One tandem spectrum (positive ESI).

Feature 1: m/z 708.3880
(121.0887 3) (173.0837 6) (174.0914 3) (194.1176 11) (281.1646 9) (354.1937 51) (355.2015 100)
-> No confident match or formula. Eluted at 4.5 min.

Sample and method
Source: Hedera canariensis
Mass spectrometer: Orbitrap Fusion
Setting: botanical garden, adult live plants
Material: leaf
Project: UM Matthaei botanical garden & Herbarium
